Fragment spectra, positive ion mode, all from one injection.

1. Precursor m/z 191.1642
ms2 = [(115.112,100,"C7H15O+ (loss of C3H8O2)"),(97.101,40,"C7H13+ (loss of C3H10O3)"),(117.091,23,"C6H13O2+ (loss of C4H10O)"),(191.164,7,"precursor"),(173.153,7,"C10H21O2+ (loss of H2O)"),(173.096,4),(99.081,3)]
Ion C10H23O3+, likely [M+H]+ of C10H22O3; structure open. This scan alone may not settle the call. Estimated probability 0.92. It comes off at 7.0 min.
Candidates for C10H22O3 [M+H]+, with the chance of each: 1-(1-butoxypropan-2-yloxy)propan-2-ol, CCCCOCC(C)OCC(C)O, p=0.20 | not listed, p=0.80

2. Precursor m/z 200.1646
ms2 = [(200.165,100,"precursor"),(88.112,31,"C5H14N+ (loss of C6H8O2)"),(128.951,21),(146.961,8),(126.091,7,"C7H12NO+ (loss of C4H10O)"),(158.961,7),(135.945,6),(182.154,6,"C11H20NO+ (loss of H2O)"),(126.128,5,"C8H16N+ (loss of C3H6O2)"),(168.139,4,"C10H18NO+ (loss of CH4O)"),(112.076,4,"C6H10NO+ (loss of C5H12O)"),(116.107,4,"C6H14NO+ (loss of C5H8O)"),(88.968,3),(95.085,3,"C7H11+ (loss of C4H11NO2)"),(81.070,3,"C6H9+ (loss of C5H13NO2)"),(107.951,3),(99.044,2,"C5H7O2+ (loss of C6H15N)"),(85.065,2,"C5H9O+ (loss of C6H13NO)"),(98.060,2,"C5H8NO+ (loss of C6H14O)"),(98.097,2,"C6H12N+ (loss of C5H10O2)"),(176.971,2),(165.128,2,"C11H17O+ (loss of H2O + NH3)")]
Ion C11H22NO2+, likely [M+H]+ of C11H21NO2; structure open. Estimated probability 0.85. It comes off at 6.7 min.

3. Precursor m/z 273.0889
ms2 = [(215.047,100,"C9H12O4P+ (loss of C3H6O)"),(175.016,95,"C6H8O4P+ (loss of C6H10O)"),(187.016,55,"C7H8O4P+ (loss of C5H10O)"),(99.081,26,"C6H11O+ (loss of C6H7O4P)"),(117.070,9,"C9H9+ (loss of C3H9O5P)"),(107.086,7,"C8H11+ (loss of C4H7O5P)"),(273.087,6,"precursor"),(153.091,6,"C9H13O2+ (loss of C3H5O3P)"),(98.984,6,"H4O4P+ (loss of C12H14O)"),(205.026,4,"C7H10O5P+ (loss of C5H8)"),(167.107,4,"C10H15O2+ (loss of C2H3O3P)"),(81.070,4,"C6H9+ (loss of C6H9O5P)"),(95.049,4,"C6H7O+ (loss of C6H11O4P)"),(115.054,4),(135.081,4)]
Tentative composition C12H18O5P+. Estimated probability 0.78. It comes off at 7.0 min.

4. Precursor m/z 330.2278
ms2 = [(127.076,100,"C7H11O2+"),(295.154,96),(267.159,92,"C15H23O4+ (loss of C2H9NO)"),(249.149,86,"C15H21O3+ (loss of C2H11NO2)"),(295.118,78),(277.143,63),(99.044,60,"C5H7O2+"),(267.126,57),(231.139,52,"C15H19O2+ (loss of C2H13NO3)"),(313.127,46),(221.116,32),(167.107,31,"C10H15O2+ (loss of C7H17NO3)"),(83.049,31,"C5H7O+"),(277.108,30),(313.164,29),(259.133,29),(249.111,27),(209.118,27),(253.107,27),(155.070,26,"C8H11O3+ (loss of C9H21NO2)"),(203.107,26),(207.102,26)]
[M+NH4]+ of C17H28O5; a weak lead is Arteether, CCOC1OC2OC3(C)CCC4C(C)CCC(C1C)C24OO3 or something close to it. Estimated probability 0.59. It comes off at 5.6 min.
Candidates for C17H28O5 [M+NH4]+, with the chance of each: Arteether, CCOC1OC2OC3(C)CCC4C(C)CCC(C1C)C24OO3, p=0.19 | not listed, p=0.81

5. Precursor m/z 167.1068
ms2 = [(84.960,100),(107.086,88,"C8H11+ (loss of C2H4O2)"),(167.107,43,"precursor"),(135.081,24,"C9H11O+ (loss of CH4O)"),(102.970,22),(85.029,22,"C4H5O2+ (loss of C6H10)"),(109.065,19,"C7H9O+ (loss of C3H6O)"),(117.070,18,"C9H9+ (loss of CH6O2)"),(79.055,16,"C6H7+ (loss of C4H8O2)"),(120.981,12),(81.070,8,"C6H9+ (loss of C4H6O2)"),(149.096,8,"C10H13O+ (loss of H2O)"),(93.070,7,"C7H9+ (loss of C3H6O2)"),(121.101,6,"C9H13+ (loss of CH2O2)"),(143.997,5),(91.054,3),(125.986,3)]
Ion C10H15O2+, likely [M+H]+ of C10H14O2; structure open. Estimated probability 0.82. It comes off at 6.4 min.

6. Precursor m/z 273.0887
ms2 = [(215.047,100,"C9H12O4P+ (loss of C3H6O)"),(187.016,67,"C7H8O4P+ (loss of C5H10O)"),(175.016,50,"C6H8O4P+ (loss of C6H10O)"),(117.070,12,"C9H9+ (loss of C3H9O5P)"),(98.984,7,"H4O4P+ (loss of C12H14O)"),(205.026,6,"C7H10O5P+ (loss of C5H8)"),(115.054,6,"C9H7+ (loss of C3H11O5P)"),(107.049,4),(197.036,3),(273.089,3,"precursor")]
Tentative composition C12H18O5P+. Estimated probability 0.78. It comes off at 7.3 min.

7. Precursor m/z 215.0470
ms2 = [(175.016,100,"C6H8O4P+ (loss of C3H4)"),(187.016,74,"C7H8O4P+ (loss of C2H4)"),(215.048,68,"precursor"),(198.050,49),(95.086,36,"C7H11+ (loss of C2HO4P)"),(198.148,30),(162.136,28),(96.089,27),(170.154,19),(81.070,18,"C6H9+ (loss of C3H3O4P)"),(180.147,15),(117.070,13,"C9H9+ (loss of H3PO4)"),(109.101,12),(115.054,11,"C9H7+ (loss of H5O4P)"),(82.074,10),(205.026,9),(110.105,9),(95.049,9,"C6H7O+ (loss of C3H5O3P)"),(98.984,8,"H4O4P+ (loss of C9H8)"),(155.085,8),(83.086,7,"C6H11+ (loss of C3HO4P)"),(133.101,6)]
Ion C9H12O4P+, likely [M+H]+ of C9H11O4P; structure open. Estimated probability 0.90. It comes off at 7.4 min.

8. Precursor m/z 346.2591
ms2 = [(251.165,100,"C15H23O3+ (loss of C3H13NO2)"),(125.096,33,"C8H13O+"),(169.122,32,"C10H17O2+ (loss of C8H19NO3)"),(233.154,17,"C15H21O2+ (loss of C3H15NO3)"),(197.118,15),(283.190,15,"C16H27O4+ (loss of C2H9NO)"),(133.101,14,"C10H13+"),(99.044,13,"C5H7O2+"),(235.092,10),(151.112,9,"C10H15O+ (loss of C8H21NO4)"),(93.070,9,"C7H9+"),(123.081,7,"C8H11O+"),(107.085,7,"C8H11+"),(215.143,7,"C15H19O+ (loss of C3H17NO4)"),(153.091,6,"C9H13O2+ (loss of C9H23NO3)"),(191.143,6),(85.065,6,"C5H9O+"),(109.065,6,"C7H9O+"),(95.086,5,"C7H11+"),(265.144,5),(145.102,5,"C11H13+"),(111.081,5,"C7H11O+")]
Ion C18H36NO5+, likely [M+NH4]+ of C18H32O5; structure open. Estimated probability 0.83. It comes off at 6.7 min.

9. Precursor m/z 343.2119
ms2 = [(205.123,100),(251.128,79),(233.118,68),(267.159,52,"C15H23O4+ (loss of C3H8O2)"),(203.143,47),(249.149,42,"C15H21O3+ (loss of C3H10O3)"),(165.091,35,"C10H13O2+ (loss of C8H18O4)"),(307.191,32,"C18H27O4+ (loss of 2 H2O)"),(221.154,29,"C14H21O2+ (loss of C4H10O4)"),(83.086,27,"C6H11+"),(325.202,25,"C18H29O5+ (loss of H2O)"),(187.112,24,"C13H15O+ (loss of C5H16O5)"),(289.180,22,"C18H25O3+ (loss of 3 H2O)"),(261.185,21,"C17H25O2+ (loss of CH6O4)"),(99.081,20,"C6H11O+"),(107.086,18,"C8H11+"),(193.086,16),(159.117,15,"C12H15+ (loss of C6H16O6)"),(175.149,15,"C13H19+ (loss of C5H12O6)"),(135.081,15,"C9H11O+"),(145.101,12,"C11H13+ (loss of C7H18O6)"),(163.112,12,"C11H15O+ (loss of C7H16O5)")]
Tentative composition C18H31O6+. Estimated probability 0.81. It comes off at 5.8 min.

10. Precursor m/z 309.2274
ms2 = [(117.091,100,"C6H13O2+ (loss of C9H20O4)"),(175.134,20,"C9H19O3+ (loss of C6H14O3)"),(291.123,18),(291.160,17),(99.081,16,"C6H11O+"),(249.111,15),(277.156,15),(115.075,14,"C6H11O2+ (loss of C9H22O4)"),(123.081,11,"C8H11O+ (loss of C7H22O5)"),(245.118,11),(245.154,10),(175.112,10),(273.149,10),(309.226,9,"precursor"),(171.117,9),(161.096,9,"C11H13O+ (loss of C4H20O5)"),(199.112,9),(263.128,9),(109.065,8,"C7H9O+"),(145.101,8,"C11H13+ (loss of C4H20O6)"),(119.086,8,"C9H11+ (loss of C6H22O6)"),(173.097,8)]
Ion C15H33O6+, likely [M+H]+ of C15H32O6; structure open. Estimated probability 0.76. It comes off at 5.7 min.
Candidates for C15H32O6 [M+H]+, with the chance of each: PPG (5), CC(O)COC(C)COC(C)COC(C)COC(C)CO, p=0.21 | CC(O)COC(C)COCC(C)OCC(C)OCC(C)O, p=0.06 | CC(O)COCC(C)OC(C)COCC(C)OC(C)CO, p=0.04 | not listed, p=0.69

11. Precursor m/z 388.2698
ms2 = [(325.201,100,"C18H29O5+ (loss of C2H9NO)"),(307.191,62,"C18H27O4+ (loss of C2H11NO2)"),(114.091,61),(289.181,39,"C18H25O3+ (loss of C2H13NO3)"),(267.159,33),(353.160,31),(335.149,25),(307.155,24),(221.154,24),(261.185,22,"C17H25O2+ (loss of C3H13NO4)"),(251.129,22),(343.212,22,"C18H31O6+ (loss of C2H7N)"),(263.164,20),(179.107,19,"C11H15O2+"),(241.143,18,"C13H21O4+ (loss of C7H17NO2)"),(149.096,18,"C10H13O+"),(285.171,16),(139.076,16,"C8H11O2+"),(217.159,16),(249.149,16),(281.176,16),(233.118,15)]
Tentative composition C20H38NO6+. Estimated probability 0.52. It comes off at 5.6 min.

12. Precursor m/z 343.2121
ms2 = [(198.149,100),(170.154,48),(217.159,42,"C15H21O+ (loss of C3H10O5)"),(289.180,41,"C18H25O3+ (loss of 3 H2O)"),(179.107,39,"C11H15O2+ (loss of C7H16O4)"),(149.096,36,"C10H13O+ (loss of C8H18O5)"),(245.154,34,"C16H21O2+ (loss of C2H10O4)"),(111.044,34,"C6H7O2+"),(263.164,34,"C16H23O3+ (loss of C2H8O3)"),(307.191,29,"C18H27O4+ (loss of 2 H2O)"),(205.123,29),(235.170,28,"C15H23O2+ (loss of C3H8O4)"),(139.076,28,"C8H11O2+"),(325.203,27),(195.138,25,"C12H19O2+ (loss of C6H12O4)"),(233.117,21),(128.071,20),(159.117,20,"C12H15+ (loss of C6H16O6)"),(107.086,19,"C8H11+"),(261.185,19,"C17H25O2+ (loss of CH6O4)"),(251.128,19),(271.170,18,"C18H23O2+ (loss of H8O4)")]
Ion C18H31O6+, likely [M+H]+ of C18H30O6; structure open. Estimated probability 0.88. It comes off at 5.5 min.

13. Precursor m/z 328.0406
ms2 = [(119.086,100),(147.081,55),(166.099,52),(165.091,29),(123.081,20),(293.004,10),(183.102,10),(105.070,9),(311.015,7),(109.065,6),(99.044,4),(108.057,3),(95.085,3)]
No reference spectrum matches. Candidate ion formulas, none certain: C14H15ClNO4S+ (90% of fragment height). Precursor loses H2O + NH3 to 293.004. Fragments with one fitting formula: 123.081 C8H11O+, 119.086 C9H11+, 109.065 C7H9O+, 105.070 C8H9+. It comes off at 7.1 min.

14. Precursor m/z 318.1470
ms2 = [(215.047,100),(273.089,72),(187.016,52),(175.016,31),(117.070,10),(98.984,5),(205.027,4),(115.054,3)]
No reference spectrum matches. Candidate ion formulas, none certain: C14H25NO5P+ (95% of fragment height). Precursor loses C2H7N to 273.089. Fragments with one fitting formula: 117.070 C9H9+. It comes off at 7.4 min.

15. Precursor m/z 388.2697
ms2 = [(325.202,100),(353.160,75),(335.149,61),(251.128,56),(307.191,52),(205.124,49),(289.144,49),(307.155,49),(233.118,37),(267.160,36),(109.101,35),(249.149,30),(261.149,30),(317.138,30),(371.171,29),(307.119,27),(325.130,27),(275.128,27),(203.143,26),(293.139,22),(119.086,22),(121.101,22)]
Tentative composition C20H38NO6+. This scan alone may not settle the call. Much of the strong signal is not assigned to this ion. It comes off at 5.8 min.

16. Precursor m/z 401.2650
ms2 = [(256.155,100,"C13H22NO4+ (loss of C7H15NO2)"),(114.091,100,"C6H12NO+"),(224.128,81,"C12H18NO3+ (loss of C8H19NO3)"),(401.265,73,"precursor"),(206.118,57,"C12H16NO2+ (loss of C8H21NO4)"),(96.081,55,"C6H10N+"),(129.091,53,"C7H13O2+"),(228.160,20,"C12H22NO3+ (loss of C8H15NO3)"),(178.123,16,"C11H16NO+"),(146.118,10,"C7H16NO2+"),(180.139,10,"C11H18NO+"),(97.065,4),(210.149,3),(242.140,3)]
[M+H]+ of C20H36N2O6; best candidate, uncertain: COC(=O)CCCCCNC(=O)CCCCC(=O)NCCCCCC(=O)OC. Estimated probability 0.63. It comes off at 6.6 min.
Candidates for C20H36N2O6 [M+H]+, with the chance of each: COC(=O)CCCCCNC(=O)CCCCC(=O)NCCCCCC(=O)OC, p=0.63 | not listed, p=0.37

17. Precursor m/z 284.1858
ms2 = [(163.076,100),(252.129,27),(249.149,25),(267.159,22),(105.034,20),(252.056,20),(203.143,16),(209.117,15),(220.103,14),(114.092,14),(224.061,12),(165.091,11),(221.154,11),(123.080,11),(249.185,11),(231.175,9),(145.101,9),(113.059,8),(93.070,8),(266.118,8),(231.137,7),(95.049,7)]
Ion C15H26NO4+, likely [M+NH4]+ of C15H22O4; structure open. It comes off at 7.3 min.

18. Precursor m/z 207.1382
ms2 = [(149.096,100,"C10H13O+ (loss of C3H6O)"),(207.138,92,"precursor"),(151.033,69),(147.117,57,"C11H15+ (loss of C2H4O2)"),(119.086,43,"C9H11+ (loss of C4H8O2)"),(189.127,42,"C13H17O+ (loss of H2O)"),(107.086,38,"C8H11+ (loss of C5H8O2)"),(165.127,32,"C11H17O+ (loss of C2H2O)"),(161.132,25,"C12H17+ (loss of CH2O2)"),(105.070,24,"C8H9+ (loss of C5H10O2)"),(189.091,22),(109.065,20,"C7H9O+ (loss of C6H10O)"),(121.101,19,"C9H13+ (loss of C4H6O2)"),(93.070,19,"C7H9+ (loss of C6H10O2)"),(161.096,18,"C11H13O+ (loss of C2H6O)"),(133.101,16,"C10H13+ (loss of C3H6O2)"),(147.081,16,"C10H11O+ (loss of C3H8O)"),(123.080,16,"C8H11O+ (loss of C5H8O)"),(95.049,15,"C6H7O+ (loss of C7H12O)"),(171.117,15,"C13H15+ (loss of 2 H2O)"),(151.076,14,"C9H11O2+ (loss of C4H8)"),(137.096,14,"C9H13O+ (loss of C4H6O)")]
Ion C13H19O2+, likely [M+H]+ of C13H18O2; structure open. Estimated probability 0.78. It comes off at 6.9 min.
Candidates for C13H18O2 [M+H]+, with the chance of each: 4-Oxo-b-ionone, CC(=O)C=CC1=C(C)C(=O)CCC1(C)C, p=0.07 | CC1=CCC2(O1)C(C)=CC(=O)CC2(C)C, p=0.06 | 3,5,5-trimethyl-4-[(E)-3-oxobut-1-enyl]cyclohex-3-en-1-one, CC(=O)C=CC1=C(C)CC(=O)CC1(C)C, p=0.05 | not listed, p=0.82

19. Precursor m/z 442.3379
ms2 = [(99.044,100,"C5H7O2+"),(89.060,58,"C4H9O2+"),(117.091,49,"C6H13O2+"),(133.086,38,"C6H13O3+"),(175.133,19,"C9H19O3+"),(87.044,11,"C4H7O2+"),(233.175,9,"C12H25O4+"),(177.113,8,"C8H17O4+"),(99.081,8,"C6H11O+"),(425.310,7),(115.076,6,"C6H11O2+"),(81.070,6,"C6H9+"),(100.047,3),(407.207,3)]
[M+NH4]+ of C21H44O8; a weak lead is PPG (7), CC(O)COC(C)COC(C)COC(C)COC(C)COC(C)COC(C)CO or something close to it. Estimated probability 0.56. It comes off at 7.2 min.

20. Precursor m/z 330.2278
ms2 = [(114.092,100,"C6H12NO+"),(115.095,53),(229.163,24),(246.190,9),(228.160,9,"C12H22NO3+ (loss of C5H10O2)"),(84.081,7,"C5H10N+"),(312.237,7),(132.102,6,"C6H14NO2+ (loss of C11H18O3)"),(228.179,5),(267.159,4,"C15H23O4+ (loss of C2H9NO)"),(212.148,4),(295.155,4),(249.149,4,"C15H21O3+ (loss of C2H11NO2)"),(198.168,4),(245.186,4),(277.144,4),(133.106,3)]
Tentative composition C17H32NO5+. This scan alone may not settle the call. Estimated probability 0.82. It comes off at 5.7 min.
Candidates for C17H28O5 [M+NH4]+, with the chance of each: Arteether, CCOC1OC2OC3(C)CCC4C(C)CCC(C1C)C24OO3, p=0.14 | not listed, p=0.86

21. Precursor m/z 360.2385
ms2 = [(198.149,100,"C11H20NO2+ (loss of C7H14O4)"),(100.076,78),(315.228,77),(170.154,35,"C10H20NO+ (loss of C8H14O5)"),(325.201,21,"C18H29O5+ (loss of H2O + NH3)"),(251.128,21),(307.190,20,"C18H27O4+ (loss of 2 H2O + NH3)"),(289.180,16,"C18H25O3+ (loss of H9NO3)"),(205.123,11),(233.118,11),(267.159,10,"C15H23O4+ (loss of C3H11NO2)"),(228.123,9,"C11H18NO4+ (loss of C7H16O2)"),(261.185,9,"C17H25O2+ (loss of CH9NO4)"),(88.112,7),(221.154,6),(149.096,6,"C10H13O+"),(217.159,6,"C15H21O+ (loss of C3H13NO5)"),(271.170,6,"C18H23O2+ (loss of H11NO4)"),(179.107,6,"C11H15O2+ (loss of C7H19NO4)"),(249.149,6,"C15H21O3+ (loss of C3H13NO3)"),(165.091,6,"C10H13O2+ (loss of C8H21NO4)"),(187.112,6,"C13H15O+ (loss of C5H19NO5)")]
Composition C18H34NO6+; not identified further. This scan alone may not settle the call. Estimated probability 0.92. It comes off at 5.7 min.

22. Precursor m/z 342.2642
ms2 = [(185.133,100,"C14H17+ (loss of C5H19NO4)"),(99.044,96,"C5H7O2+"),(109.065,84,"C7H9O+"),(119.086,82,"C9H11+"),(161.132,71,"C12H17+ (loss of C7H19NO4)"),(203.143,70),(133.101,66,"C10H13+"),(243.175,60,"C17H23O+ (loss of C2H13NO3)"),(177.128,58,"C12H17O+ (loss of C7H19NO3)"),(307.154,57),(145.101,56,"C11H13+ (loss of C8H23NO4)"),(159.117,51,"C12H15+ (loss of C7H21NO4)"),(279.193,46),(93.070,45,"C7H9+"),(155.107,41,"C9H15O2+ (loss of C10H21NO2)"),(261.186,38,"C17H25O2+ (loss of C2H11NO2)"),(325.164,38),(135.081,37,"C9H11O+"),(279.160,37),(153.091,36,"C9H13O2+ (loss of C10H23NO2)"),(111.081,34,"C7H11O+"),(151.076,31,"C9H11O2+ (loss of C10H25NO2)")]
Tentative composition C19H36NO4+. Estimated probability 0.52. It comes off at 6.9 min.

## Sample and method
Source given for the study: environmental samples
MS platform: Q Exactive
Setting: coral reef
Material: reef water dissolved organic matter
Study: Moorea2021 Diel PearlJam Recharge
Keywords: Coral reefs, DOM
